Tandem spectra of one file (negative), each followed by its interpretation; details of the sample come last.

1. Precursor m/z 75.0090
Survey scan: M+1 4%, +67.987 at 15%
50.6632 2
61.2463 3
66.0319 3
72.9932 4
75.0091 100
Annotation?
Ion formula C2H3O3-; adduct and structure open. This scan alone may not settle the call. Elutes at 124 s. CE 53.

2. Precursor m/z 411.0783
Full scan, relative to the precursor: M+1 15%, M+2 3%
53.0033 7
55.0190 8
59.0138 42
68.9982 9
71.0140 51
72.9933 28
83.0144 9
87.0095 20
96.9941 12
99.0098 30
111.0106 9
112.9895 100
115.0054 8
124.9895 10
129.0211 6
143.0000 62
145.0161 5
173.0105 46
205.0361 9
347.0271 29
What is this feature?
Tentative composition C14H19O14-. Elutes at 124 s. CE 53.

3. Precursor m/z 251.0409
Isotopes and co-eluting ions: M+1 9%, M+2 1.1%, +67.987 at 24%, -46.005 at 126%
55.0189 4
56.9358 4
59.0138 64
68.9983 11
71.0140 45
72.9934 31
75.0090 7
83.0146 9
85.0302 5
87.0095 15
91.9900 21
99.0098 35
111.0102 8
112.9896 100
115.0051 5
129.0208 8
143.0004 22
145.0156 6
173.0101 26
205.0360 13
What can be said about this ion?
Mass differences fit CH2O2 to 205.0360. Tentative composition C8H11O9-. Elutes at 121 s. CE 53.

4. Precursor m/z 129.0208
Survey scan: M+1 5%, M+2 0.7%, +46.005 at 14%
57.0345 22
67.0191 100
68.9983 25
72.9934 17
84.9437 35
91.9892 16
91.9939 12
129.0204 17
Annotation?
Fragments with one fitting formula: 72.9934 C2HO3-, 67.0191 C4H3O-, 57.0345 C3H5O-. Elutes at 124 s. CE 53.

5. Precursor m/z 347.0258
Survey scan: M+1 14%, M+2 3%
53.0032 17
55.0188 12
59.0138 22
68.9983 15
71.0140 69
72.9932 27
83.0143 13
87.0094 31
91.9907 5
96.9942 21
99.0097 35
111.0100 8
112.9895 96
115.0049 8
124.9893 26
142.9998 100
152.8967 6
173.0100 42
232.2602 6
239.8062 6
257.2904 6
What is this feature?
Tentative composition C12H11O12-. Elutes at 124 s. CE 53.

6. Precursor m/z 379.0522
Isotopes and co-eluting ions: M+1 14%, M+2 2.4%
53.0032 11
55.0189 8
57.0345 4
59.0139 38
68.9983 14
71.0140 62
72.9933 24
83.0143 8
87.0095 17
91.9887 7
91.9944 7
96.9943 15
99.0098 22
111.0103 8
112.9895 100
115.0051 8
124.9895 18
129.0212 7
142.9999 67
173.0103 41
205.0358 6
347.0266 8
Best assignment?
Fragments with one fitting formula: 83.0143 C4H3O2-, 72.9933 C2HO3-, 71.0140 C3H3O2-, 59.0139 C2H3O2-, 55.0189 C3H3O-. Elutes at 124 s. CE 53.

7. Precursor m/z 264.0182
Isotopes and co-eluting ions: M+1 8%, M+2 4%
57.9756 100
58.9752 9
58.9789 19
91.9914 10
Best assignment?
Likely inorganic or metal-containing ion. Elutes at 121 s. CE 53.

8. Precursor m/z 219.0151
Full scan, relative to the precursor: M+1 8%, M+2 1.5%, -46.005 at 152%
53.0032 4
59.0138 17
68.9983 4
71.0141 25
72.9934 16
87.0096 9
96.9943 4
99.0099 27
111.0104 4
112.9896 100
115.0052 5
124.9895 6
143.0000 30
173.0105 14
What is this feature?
Mass differences fit CH2O2 to 173.0105. Ion formula C7H7O8-; adduct and structure open. Elutes at 124 s. CE 53.

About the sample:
Source: Mus musculus
Mass spectrometer: Thermo Q Exactive Orbitrap
Sample: time: 4 h after injection; treatment: vehicle (saline); material: duodenum intestinal content; chromatography: HILIC; Merck SeQuant ZIC-HILIC (150 x 2.1 mm, 5 µm); treatment group: Vehicle; sample source: Intestinal content
Study: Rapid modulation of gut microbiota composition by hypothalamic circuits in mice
